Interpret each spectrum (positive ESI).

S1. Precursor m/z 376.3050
59.0496 54 C3H7O+
95.0855 69 C7H11+
99.0441 100 C5H7O2+
107.0856 69 C8H11+
109.1012 54 C8H13+
123.0805 58
125.0961 97 C8H13O+
153.0910 86 C9H13O2+
155.1067 54 C9H15O2+
171.1015 64 C9H15O3+
Assignment: Ion C20H42NO5+, likely [M+NH4]+ of C20H38O5; structure open. This scan alone may not settle the call. (p = 0.75). Retention time: 179 s.

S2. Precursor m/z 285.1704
81.0337 98 C5H5O+
83.0857 55 C6H11+
95.0492 40 C6H7O+
111.0805 24 C7H11O+
147.1169 29 C11H15+
175.1118 32 C12H15O+
193.1224 100 C12H17O2+ (loss of C3H8O3)
211.1329 46 C12H19O3+ (loss of C3H6O2)
267.1588 25 C15H23O4+ (loss of H2O)
285.1691 44 C15H25O5+ (precursor)
Assignment: Ion C15H25O5+, likely [M+H]+ of C15H24O5; structure open. (p = 0.89). Retention time: 179 s.
Possible structures for C15H24O5 [M+H]+ (probability): 0.15 CCC=CCC1C(=O)CCC1CC(=O)OCC(O)CO | 0.05 O=C(CCCCCCCc1ccco1)OCC(O)CO (in silico) | 0.80 not listed

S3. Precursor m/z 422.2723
97.1012 69 C7H13+
109.1012 27 C8H13+
125.0961 97 C8H13O+
189.1121 70 C9H17O4+
217.1436 43 C11H21O4+
227.1279 41 C12H19O4+
229.1434 58 C12H21O4+
245.1382 51 C12H21O5+
387.2377 100 C20H35O7+ (loss of H2O + NH3)
388.2411 25
Assignment: Best ion formula, uncertain: C20H40NO8+. Retention time: 179 s.

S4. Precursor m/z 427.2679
59.0496 7 C3H7O+
95.0855 5 C7H11+
99.0441 5 C5H7O2+
107.0857 5 C8H11+
123.0803 4
125.0962 6 C8H13O+
127.0753 3 C7H11O2+
127.1117 3 C8H15O+
393.2257 3 C22H33O6+ (loss of CH6O)
427.2672 100 C23H39O7+ (precursor)
Assignment: Best ion formula, uncertain: C23H39O7+. This scan alone may not settle the call. (p = 0.73). Retention time: 180 s.

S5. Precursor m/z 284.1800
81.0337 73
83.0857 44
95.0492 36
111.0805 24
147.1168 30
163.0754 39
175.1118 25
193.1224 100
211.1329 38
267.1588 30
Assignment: By mass alone: 147.1168 C11H15+, 83.0857 C6H11+. Formula: undetermined. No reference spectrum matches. Retention time: 180 s.

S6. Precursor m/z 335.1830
81.0701 10 C6H9+
93.0700 6 C7H9+
95.0855 12 C7H11+
99.0441 8 C5H7O2+
99.0804 7 C6H11O+
107.0855 8 C8H11+
109.1012 8 C8H13+
123.0804 7
125.0961 8 C8H13O+
335.1830 100 C17H28NaO5+ (precursor)
Assignment: Best ion formula, uncertain: C17H28NaO5+. This scan alone may not settle the call. (p = 0.82). Retention time: 181 s.

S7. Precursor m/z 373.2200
81.0701 44 C6H9+
93.0699 43 C7H9+
95.0855 57 C7H11+
107.0855 65 C8H11+
109.1012 51 C8H13+
121.1012 43
123.0804 47
125.0961 100 C8H13O+
167.1068 45 C10H15O2+
169.0862 51 C9H13O3+
Assignment: Ion C19H33O7+, likely [M+H]+ of C19H32O7; structure open. (p = 0.80). Retention time: 181 s.

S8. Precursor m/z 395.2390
93.0700 46 C7H9+
95.0855 53 C7H11+
99.0441 55 C5H7O2+
107.0856 66 C8H11+
109.1012 50 C8H13+
123.0805 51
125.0961 100 C8H13O+
127.1117 88 C8H15O+
155.1067 68 C9H15O2+
209.1172 74 C12H17O3+
Assignment: Best ion formula, uncertain: C22H35O6+. (p = 0.67). Retention time: 182 s.

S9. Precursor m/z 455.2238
97.1012 5 C7H13+
125.0961 9 C8H13O+
171.1019 3 C9H15O3+
189.1121 7 C9H17O4+
211.0941 30 C9H16NaO4+
212.0975 3
245.1381 6 C12H21O5+
267.1200 22 C12H20NaO5+
268.1234 3
455.2246 100 C21H36NaO9+ (precursor)
Assignment: Best ion formula, uncertain: C21H36NaO9+. Retention time: 182 s.

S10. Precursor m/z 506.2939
97.1012 20 C7H13+
107.0855 14 C8H11+
121.1012 19
125.0961 37 C8H13O+
163.1118 19 C11H15O+
189.1120 31 C9H17O4+
227.1278 80 C12H19O4+
245.1382 100 C12H21O5+
301.1639 26 C15H25O6+
471.2587 23 C24H39O9+ (loss of H2O + NH3)
Assignment: Best ion formula, uncertain: C24H44NO10+. (p = 0.88). Retention time: 182 s.

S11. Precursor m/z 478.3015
59.0496 100 C3H7O+
81.0701 21 C6H9+
83.0493 24 C5H7O+
95.0855 23 C7H11+
107.0856 25 C8H11+
125.0961 43 C8H13O+
163.1118 26 C11H15O+
181.1223 24 C11H17O2+
227.1275 33 C12H19O4+
443.2655 27 C23H39O8+ (loss of H2O + NH3)
Assignment: Ion C23H44NO9+, likely [M+NH4]+ of C23H40O9; structure open. (p = 0.85). Retention time: 183 s.

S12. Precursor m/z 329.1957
81.0700 16 C6H9+
95.0855 33 C7H11+
97.0648 37 C6H9O+
97.1012 9 C7H13+
107.0855 9 C8H11+
123.0804 100
125.0961 16 C8H13O+
141.0909 66 C8H13O2+
151.0754 22 C9H11O2+
189.1122 9 C9H17O4+
Assignment: Ion C17H29O6+, likely [M+H]+ of C17H28O6; structure open. (p = 0.80). Retention time: 185 s.

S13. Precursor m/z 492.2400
91.0542 19 C7H7+
95.0492 56 C6H7O+
105.0699 18 C8H9+
117.0699 100 C9H9+
125.0961 22 C8H13O+
131.0855 31 C10H11+
133.1012 43 C10H13+
157.1013 32 C12H13+
175.1118 99 C12H15O+
235.1328 49 C14H19O3+
Assignment: Ion C22H38NO11+, likely [M+NH4]+ of C22H34O11; structure open. This scan alone may not settle the call. (p = 0.73). Retention time: 185 s.

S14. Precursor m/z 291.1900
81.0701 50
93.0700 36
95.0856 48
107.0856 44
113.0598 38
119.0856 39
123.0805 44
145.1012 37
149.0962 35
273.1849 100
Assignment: By mass alone: 145.1012 C11H13+, 119.0856 C9H11+, 107.0856 C8H11+, 95.0856 C7H11+, 93.0700 C7H9+, 81.0701 C6H9+. Formula: undetermined. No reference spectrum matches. Retention time: 185 s.

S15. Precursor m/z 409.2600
85.0649 16 C5H9O+
93.0700 16 C7H9+
95.0856 21 C7H11+
99.0441 24 C5H7O2+
107.0856 21 C8H11+
109.0649 16 C7H9O+
109.1012 18 C8H13+
123.0804 16
125.0961 28 C8H13O+
409.2573 100 C23H37O6+ (precursor)
Assignment: Best ion formula, uncertain: C23H37O6+. The call may need more than this one scan. (p = 0.53). Retention time: 185 s.

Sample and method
Sample origin: Homo sapiens
MS platform: Q Exactive
This injection: time: day 5; material: arm skin swab; method: C18 reverse phase, positive ESI, Q Exactive; extract: ethanol-water (9:1)
Repository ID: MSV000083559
